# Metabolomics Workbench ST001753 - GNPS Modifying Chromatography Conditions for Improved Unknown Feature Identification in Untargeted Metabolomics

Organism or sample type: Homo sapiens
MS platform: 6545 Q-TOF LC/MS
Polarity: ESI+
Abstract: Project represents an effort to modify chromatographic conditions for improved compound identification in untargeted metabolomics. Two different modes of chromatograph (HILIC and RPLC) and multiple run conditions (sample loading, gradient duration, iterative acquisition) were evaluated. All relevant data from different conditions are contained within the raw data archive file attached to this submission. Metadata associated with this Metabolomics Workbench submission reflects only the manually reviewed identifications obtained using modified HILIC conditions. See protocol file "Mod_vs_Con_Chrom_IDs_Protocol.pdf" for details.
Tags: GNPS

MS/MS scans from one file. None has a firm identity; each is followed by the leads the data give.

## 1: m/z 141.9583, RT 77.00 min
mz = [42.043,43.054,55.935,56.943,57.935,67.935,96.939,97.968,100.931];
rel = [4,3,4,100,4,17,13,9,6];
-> Reads as inorganic or metal-containing ion. Confidence 0.80.

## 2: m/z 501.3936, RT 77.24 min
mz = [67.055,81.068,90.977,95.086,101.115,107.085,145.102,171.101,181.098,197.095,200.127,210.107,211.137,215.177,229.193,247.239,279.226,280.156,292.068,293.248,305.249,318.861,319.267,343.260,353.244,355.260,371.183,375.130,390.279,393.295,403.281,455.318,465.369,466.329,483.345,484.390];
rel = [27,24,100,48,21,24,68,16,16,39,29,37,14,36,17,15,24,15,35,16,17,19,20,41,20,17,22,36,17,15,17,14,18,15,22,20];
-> Fragments with one fitting formula: 171.101 C9H15O3+, 107.085 C8H11+, 95.086 C7H11+, 67.055 C5H7+. Formula: undetermined. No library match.

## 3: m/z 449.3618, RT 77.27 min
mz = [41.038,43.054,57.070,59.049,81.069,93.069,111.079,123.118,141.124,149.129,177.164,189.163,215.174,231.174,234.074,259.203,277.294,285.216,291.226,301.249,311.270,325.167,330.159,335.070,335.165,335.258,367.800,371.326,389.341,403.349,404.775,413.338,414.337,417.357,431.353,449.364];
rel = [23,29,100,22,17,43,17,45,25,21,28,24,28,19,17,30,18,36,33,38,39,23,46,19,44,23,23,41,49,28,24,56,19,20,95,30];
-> Composition C28H49O4+; not identified further.

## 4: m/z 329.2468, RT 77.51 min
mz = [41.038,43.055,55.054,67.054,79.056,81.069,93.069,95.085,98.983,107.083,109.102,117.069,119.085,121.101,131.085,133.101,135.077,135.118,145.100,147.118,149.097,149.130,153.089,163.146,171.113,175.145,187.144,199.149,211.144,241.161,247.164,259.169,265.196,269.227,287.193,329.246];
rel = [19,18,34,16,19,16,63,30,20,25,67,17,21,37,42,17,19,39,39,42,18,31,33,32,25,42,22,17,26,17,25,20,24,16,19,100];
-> Composition C22H33O2+; not identified further.

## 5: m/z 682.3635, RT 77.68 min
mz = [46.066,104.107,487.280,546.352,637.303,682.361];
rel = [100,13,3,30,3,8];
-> Fragments with one fitting formula: 104.107 C5H14NO+, 46.066 C2H8N+. Formula: undetermined. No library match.

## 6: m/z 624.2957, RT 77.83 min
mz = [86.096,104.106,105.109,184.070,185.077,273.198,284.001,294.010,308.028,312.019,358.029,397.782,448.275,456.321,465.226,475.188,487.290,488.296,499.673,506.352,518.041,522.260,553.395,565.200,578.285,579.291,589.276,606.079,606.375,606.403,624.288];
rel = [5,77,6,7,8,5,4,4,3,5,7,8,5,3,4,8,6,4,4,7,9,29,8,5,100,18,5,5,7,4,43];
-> Fragments with one fitting formula: 104.106 C5H14NO+, 86.096 C5H12N+. Formula: undetermined. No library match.

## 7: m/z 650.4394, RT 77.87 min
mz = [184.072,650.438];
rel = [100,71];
annotation = ["C5H15NO4P+","precursor"]
-> Tentatively the lipid PC 25:1;O (C33H64NO9P, [M+H]+). Confidence 0.54.

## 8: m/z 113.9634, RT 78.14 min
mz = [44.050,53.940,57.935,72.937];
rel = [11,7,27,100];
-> Reads as inorganic or metal-containing ion. Confidence 0.80.
